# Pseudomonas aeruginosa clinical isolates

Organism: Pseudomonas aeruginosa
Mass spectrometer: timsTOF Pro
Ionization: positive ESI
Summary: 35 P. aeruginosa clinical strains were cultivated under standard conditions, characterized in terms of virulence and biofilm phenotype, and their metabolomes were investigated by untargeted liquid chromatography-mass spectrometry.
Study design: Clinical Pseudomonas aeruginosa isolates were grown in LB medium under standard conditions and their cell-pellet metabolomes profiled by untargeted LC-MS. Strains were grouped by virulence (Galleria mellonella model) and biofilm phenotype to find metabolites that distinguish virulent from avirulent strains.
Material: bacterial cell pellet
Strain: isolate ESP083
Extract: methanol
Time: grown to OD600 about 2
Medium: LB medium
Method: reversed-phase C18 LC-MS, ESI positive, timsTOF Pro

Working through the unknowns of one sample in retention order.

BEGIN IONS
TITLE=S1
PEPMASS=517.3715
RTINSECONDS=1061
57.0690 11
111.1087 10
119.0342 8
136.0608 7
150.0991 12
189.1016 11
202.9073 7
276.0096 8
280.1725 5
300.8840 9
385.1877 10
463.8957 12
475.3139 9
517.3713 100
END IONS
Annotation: Best ion formula, uncertain: C28H53O8+. A better scan would help confirm this.

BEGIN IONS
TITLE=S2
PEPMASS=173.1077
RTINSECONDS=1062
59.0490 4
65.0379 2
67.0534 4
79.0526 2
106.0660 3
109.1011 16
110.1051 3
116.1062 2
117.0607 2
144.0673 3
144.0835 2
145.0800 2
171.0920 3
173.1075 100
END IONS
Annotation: Ion formula C11H13N2+; adduct and structure open. A better scan would help confirm this.

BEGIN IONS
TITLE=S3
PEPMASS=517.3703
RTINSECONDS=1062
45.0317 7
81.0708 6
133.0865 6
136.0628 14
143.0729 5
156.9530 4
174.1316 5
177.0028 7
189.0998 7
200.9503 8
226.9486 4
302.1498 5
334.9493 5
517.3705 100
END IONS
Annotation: Small ions: 133.0865 C6H13O3+. Commonly read as 133.0865 (polyethylene glycol unit), though other structures fit. No formula scored well. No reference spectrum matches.

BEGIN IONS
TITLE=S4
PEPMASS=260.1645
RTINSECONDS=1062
104.0506 7
111.1191 13
115.0522 9
117.0696 12 C9H9+ (C7H13NO2 lost)
118.0655 14 C8H8N+ (C8H14O2 lost)
130.0640 7
132.9864 10
133.0532 7 C8H7NO+•
146.0604 60 C9H8NO+ (C7H14O lost)
147.0685 43 C9H9NO+•
157.0512 10
160.0431 12
175.0625 37 C10H9NO2+•
260.1655 100 C16H22NO2+ precursor
END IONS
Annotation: [M+H]+ of C16H21NO2; a weak lead is 2-heptyl-3-hydroxy-4(1H)-Quinolone, CCCCCCCc1nc2ccccc2c(O)c1O or something close to it. A better scan would help confirm this.
Structure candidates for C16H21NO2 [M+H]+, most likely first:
- 2-heptyl-3-hydroxy-4(1H)-Quinolone, CCCCCCCc1nc2ccccc2c(O)c1O, p=39%
- something else, p=61%

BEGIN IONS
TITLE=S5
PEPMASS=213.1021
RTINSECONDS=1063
86.0967 7
93.0579 9
100.9402 9
115.0543 15 C9H7+ (C4H6N2O lost)
118.0655 22 C8H8N+ (C5H5NO lost)
155.0628 7
166.0522 11 C11H6N2+•
169.0762 100 C11H9N2+ (C2H4O lost)
170.0848 57 C11H10N2+•
171.0871 14
195.0725 9
196.1119 9
198.0806 29
213.1029 89 C13H13N2O+ precursor
END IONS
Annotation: Ion C13H13N2O+, likely [M+H]+ of C13H12N2O; structure open. A better scan would help confirm this.
Structure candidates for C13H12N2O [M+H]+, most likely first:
- Harmine, COc1ccc2c(c1)[nH]c1c(C)nccc12, p=10%
- 6-Methoxyharman, COc1ccc2[nH]c3c(C)nccc3c2c1, p=4%
- 7-methoxy-1-methyl-2H-pyrido[3,4-b]indole, COc1ccc2c3cc[nH]c(C)c-3nc2c1, p=3%
- something else, p=83%

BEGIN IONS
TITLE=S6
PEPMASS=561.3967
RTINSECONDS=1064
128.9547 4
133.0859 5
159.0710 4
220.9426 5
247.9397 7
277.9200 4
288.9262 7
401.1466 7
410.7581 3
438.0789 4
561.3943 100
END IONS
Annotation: Best ion formula, uncertain: C28H58NaO9+.

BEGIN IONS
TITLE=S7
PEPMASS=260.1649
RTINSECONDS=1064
57.0695 6 C4H9+
130.0697 5
136.9208 7
146.0620 13
147.0673 26 C9H9NO+•
148.0724 6
156.0805 6 C11H10N+ (C5H12O2 lost)
160.0764 5 C10H10NO+ (C6H12O lost)
161.0475 7 C9H7NO2+•
169.0731 5
175.0627 14 C10H9NO2+•
177.9498 5
188.0718 5
260.1643 100 C16H22NO2+ precursor
END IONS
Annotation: [M+H]+ of C16H21NO2; a weak lead is 2-heptyl-3-hydroxy-4(1H)-Quinolone, CCCCCCCc1nc2ccccc2c(O)c1O or something close to it.
Structure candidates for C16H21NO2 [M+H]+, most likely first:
- 2-heptyl-3-hydroxy-4(1H)-Quinolone, CCCCCCCc1nc2ccccc2c(O)c1O, p=38%
- something else, p=62%

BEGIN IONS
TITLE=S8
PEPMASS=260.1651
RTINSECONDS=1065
86.0974 8 C5H12N+ (C11H10O2 lost)
104.0507 13
107.0512 7
118.0671 13
134.0554 12
146.0596 100 C9H8NO+ (C7H14O lost)
147.0675 45 C9H9NO+•
174.0542 9 C10H8NO2+ (C6H14 lost)
175.0630 25 C10H9NO2+•
176.0745 13
188.0700 19 C11H10NO2+ (C5H12 lost)
260.1648 95 C16H22NO2+ precursor
END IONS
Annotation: [M+H]+ of C16H21NO2; best candidate, uncertain: 2-heptyl-3-hydroxy-4(1H)-Quinolone, CCCCCCCc1nc2ccccc2c(O)c1O.
Structure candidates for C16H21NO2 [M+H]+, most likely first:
- 2-heptyl-3-hydroxy-4(1H)-Quinolone, CCCCCCCc1nc2ccccc2c(O)c1O, p=69%
- something else, p=31%
